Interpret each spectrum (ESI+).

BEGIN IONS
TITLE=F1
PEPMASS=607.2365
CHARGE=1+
181.0494 100 C9H9O4+
265.1431 23 C15H21O4+
182.0528 11
325.0917 6 C15H17O8+
266.1468 5
199.0601 5 C9H11O5+
193.0859 5 C11H13O3+
155.0702 4 C8H11O3+
137.0600 4
111.0442 4
185.0808 4
145.0858 4
181.0275 3
343.1008 3
81.0341 3
123.0441 3
89.0602 2
95.0494 2
END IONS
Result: Likely formula C30H38O13 ([M+H]+, ion C30H39O13+). Estimated probability 0.89. tR 181 s.

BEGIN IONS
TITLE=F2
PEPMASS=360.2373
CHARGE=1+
95.0859 100 C7H11+
125.0961 81
99.0444 64 C5H7O2+
107.0858 62 C8H11+
76.0399 58 C2H6NO2+
279.1951 57 C17H27O3+ loss of CH7NO3
83.0861 55 C6H11+
111.0807 55 C7H11O+
167.0702 53 C9H11O3+ loss of C9H23NO3
143.1066 47 C8H15O2+
324.2164 46 C18H30NO4+ loss of 2 H2O
109.0651 46 C7H9O+
109.1014 44 C8H13+
107.0494 43 C7H7O+
123.0806 41
93.0703 39 C7H9+
81.0704 38 C6H9+
181.0496 36 C9H9O4+ loss of C9H25NO2
END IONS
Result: Likely formula C18H33NO6 ([M+H]+, ion C18H34NO6+). Estimated probability 0.76. tR 200 s.

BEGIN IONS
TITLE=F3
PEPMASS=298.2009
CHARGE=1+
107.0495 100 C7H7O+ loss of C9H21NO3
76.0399 79 C2H6NO2+
99.0445 70 C5H7O2+ loss of C11H21NO2
121.1013 60
95.0860 56 C7H11+
177.1637 51 C13H21+ loss of C3H7NO4
107.0858 45 C8H11+ loss of C8H17NO4
85.0653 43 C5H9O+
111.0808 41 C7H11O+ loss of C9H17NO3
223.1689 41 C14H23O2+ loss of C2H5NO2
109.1015 40 C8H13+ loss of C8H15NO4
81.0704 39 C6H9+
205.1587 37 C14H21O+ loss of C2H7NO3
221.1171 36 C13H17O3+ loss of C3H11NO
93.0703 36 C7H9+
125.0961 33
99.0808 30 C6H11O+ loss of C10H17NO3
137.0598 29 C8H9O2+ loss of C8H19NO2
END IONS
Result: Tentatively the lipid FA 14:2;O amide of glycine (C16H27NO4, [M+H]+). Estimated probability 0.71. tR 201 s.

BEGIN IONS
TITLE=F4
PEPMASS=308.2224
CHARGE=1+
308.2214 100 C18H30NO3+ (precursor)
76.0399 99 C2H6NO2+
121.1013 71
291.1997 69
123.0806 69
95.0859 68 C7H11+
93.0703 68 C7H9+
107.0858 66 C8H11+
81.0704 65 C6H9+
215.1791 61 C16H23+ loss of C2H7NO3
135.1168 60 C10H15+ loss of C8H15NO3
99.0444 58 C5H7O2+
233.1895 58 C16H25O+ loss of C2H5NO2
125.0962 52
133.1012 51 C10H13+ loss of C8H17NO3
109.0650 50 C7H9O+ loss of C11H21NO2
109.1014 48 C8H13+ loss of C10H17NO3
145.1010 48 C11H13+ loss of C7H17NO3
END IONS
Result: Ion formula probably C18H30NO3+. Estimated probability 0.65. tR 205 s.

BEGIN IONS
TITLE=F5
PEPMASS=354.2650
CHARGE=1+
167.0703 100 C9H11O3+ loss of C11H25NO
95.0859 67 C7H11+
81.0704 62 C6H9+
323.0909 54
109.1015 53 C8H13+
107.0859 50 C8H11+
125.0961 47
121.1014 46
93.0703 46 C7H9+
279.2311 45 C18H31O2+ loss of C2H5NO2
76.0399 45 C2H6NO2+
109.0650 42 C7H9O+
123.0805 39
127.1119 34 C8H15O+
149.0961 34 C10H13O+
111.0806 34 C7H11O+
95.0496 33 C6H7O+
153.0910 33 C9H13O2+
END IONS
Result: Ion formula probably C20H36NO4+. Estimated probability 0.81. tR 212 s.

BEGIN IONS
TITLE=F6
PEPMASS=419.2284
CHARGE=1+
227.1276 100 C12H19O4+ loss of C8H16O5
245.1380 97 C12H21O5+ loss of C8H14O4
125.0962 86
213.1120 84 C11H17O4+
231.1223 82 C11H19O5+ loss of C9H16O4
189.1120 79 C9H17O4+
175.0964 77 C8H15O4+
83.0861 72 C6H11+
401.2163 55 C20H33O8+ loss of H2O
97.1016 53 C7H13+
111.0807 44 C7H11O+
157.0859 26 C8H13O3+
383.2055 25 C20H31O7+ loss of 2 H2O
107.0858 23 C8H11+
402.2201 17
246.1414 15
171.1015 14 C9H15O3+
228.1308 13
END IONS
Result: Ion formula probably C20H35O9+. tR 225 s.

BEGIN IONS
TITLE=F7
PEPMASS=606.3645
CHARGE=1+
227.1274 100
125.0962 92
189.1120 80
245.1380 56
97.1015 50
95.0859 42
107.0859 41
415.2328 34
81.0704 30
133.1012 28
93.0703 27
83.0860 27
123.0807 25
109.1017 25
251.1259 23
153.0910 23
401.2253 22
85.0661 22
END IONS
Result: Low-mass fragments fit 133.1012 C10H13+, 109.1017 C8H13+, 107.0859 C8H11+, 97.1015 C7H13+, 95.0859 C7H11+, 93.0703 C7H9+, 83.0860 C6H11+, 81.0704 C6H9+. Formula candidates: C33H52NO9+, score 0.48. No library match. tR 271 s.

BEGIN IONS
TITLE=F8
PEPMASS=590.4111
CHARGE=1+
137.0597 100 C8H9O2+
227.1275 69 C12H19O4+
287.1962 68
143.1177 63
83.0861 48 C6H11+
125.0962 44
189.1145 44 C12H15NO+•
119.1068 44 C6H15O2+
247.0598 41
97.1016 29 C7H13+
203.1067 29 C13H15O2+
95.0860 29 C7H11+
205.0494 28 C11H9O4+
101.0964 26 C6H13O+
189.0936 23
573.3864 22 C27H57O12+ loss of NH3
175.0753 22 C11H11O2+
385.2212 20
END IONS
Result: Ion formula probably C27H60NO12+. Another ion of the same compound would help confirm this. Estimated probability 0.56. tR 295 s.

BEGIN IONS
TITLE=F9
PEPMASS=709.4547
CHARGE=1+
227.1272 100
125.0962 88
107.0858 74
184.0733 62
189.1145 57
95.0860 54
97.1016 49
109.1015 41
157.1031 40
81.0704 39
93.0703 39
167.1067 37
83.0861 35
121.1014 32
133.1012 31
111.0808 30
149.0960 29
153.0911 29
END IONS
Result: Low-mass fragments fit 149.0960 C10H13O+, 133.1012 C10H13+, 111.0808 C7H11O+, 109.1015 C8H13+, 107.0858 C8H11+, 97.1016 C7H13+, 95.0860 C7H11+, 93.0703 C7H9+, 83.0861 C6H11+, 81.0704 C6H9+. Formula candidates: C38H66N2O8P+, score 0.10; C39H65O11+, score 0.09. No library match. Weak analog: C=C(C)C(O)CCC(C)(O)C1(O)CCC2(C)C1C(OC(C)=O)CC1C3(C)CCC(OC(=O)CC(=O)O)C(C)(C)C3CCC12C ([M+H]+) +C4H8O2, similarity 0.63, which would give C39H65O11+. tR 305 s.

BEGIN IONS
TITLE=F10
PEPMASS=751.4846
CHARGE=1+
751.4811 100 C36H72NaO14+ (precursor)
89.0602 27 C4H9O2+
133.0859 14 C6H13O3+
87.0445 9 C4H7O2+
283.2629 9 C18H35O2+
95.0860 5 C7H11+
177.1143 5
107.0859 5 C8H11+
184.0730 5 C9H12O4+•
227.1270 4 C12H19O4+
109.1014 4 C8H13+
125.0963 4
121.0648 4 C8H9O+
93.0705 4 C7H9+
81.0704 3 C6H9+
97.1015 3 C7H13+
123.0805 3
149.0979 3
END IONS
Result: Ion formula probably C36H72NaO14+. Another ion of the same compound would help confirm this. Estimated probability 0.65. tR 321 s.

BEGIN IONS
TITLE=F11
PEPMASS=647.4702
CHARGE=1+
647.4700 100 C33H68NaO10+ (precursor)
89.0602 13 C4H9O2+
133.0859 6 C6H13O3+
177.1121 2 C8H17O4+
85.1016 2 C6H13+
87.0445 2 C4H7O2+
83.0862 1 C6H11+
95.0860 1 C7H11+
97.1026 1
117.0913 1 C6H13O2+
81.0705 1 C6H9+
90.0636 1
134.0895 1
107.0870 1
109.1015 1 C8H13+
166.0900 1
121.1019 1
93.0714 1
END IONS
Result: Tentatively CCCCCCCCCCCCCCCOCCOCCOCCOCCOCCOCCOCCOCCOCCO or a related isomer (C33H68O10, [M+Na]+). Another ion of the same compound would help confirm this. Estimated probability 0.51. tR 351 s.

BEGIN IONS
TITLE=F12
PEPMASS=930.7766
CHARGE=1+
95.0859 100 C7H11+
81.0705 81 C6H9+
121.1012 63
93.0703 58 C7H9+
109.1014 55 C8H13+
133.1013 45 C10H13+
135.1169 44 C10H15+
275.2006 43 C18H27O2+
83.0862 40 C6H11+
91.0557 40
105.0704 40 C8H9+
259.2062 40 C18H27O+
119.0858 40 C9H11+
603.5358 39 C39H71O4+
107.0871 36
131.0872 36
79.0555 32
147.1188 31
END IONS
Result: Ion formula probably C57H104NO8+. Estimated probability 0.88. tR 401 s.

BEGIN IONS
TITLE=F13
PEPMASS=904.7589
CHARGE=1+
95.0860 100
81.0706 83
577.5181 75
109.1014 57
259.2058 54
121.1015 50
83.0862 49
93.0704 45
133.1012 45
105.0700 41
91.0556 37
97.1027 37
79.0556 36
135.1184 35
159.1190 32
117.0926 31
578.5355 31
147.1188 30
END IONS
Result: Low-mass fragments fit 133.1012 C10H13+, 109.1014 C8H13+, 105.0700 C8H9+, 95.0860 C7H11+, 93.0704 C7H9+, 83.0862 C6H11+, 81.0706 C6H9+. No formula scored well. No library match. tR 407 s.

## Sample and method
Listed for the study as a whole: Homo sapiens, environmental samples
Instrument: Orbitrap (Q-Exactive)
Preparation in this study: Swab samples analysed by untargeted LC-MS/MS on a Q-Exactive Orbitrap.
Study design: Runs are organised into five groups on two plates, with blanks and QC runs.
Sample: material: swab
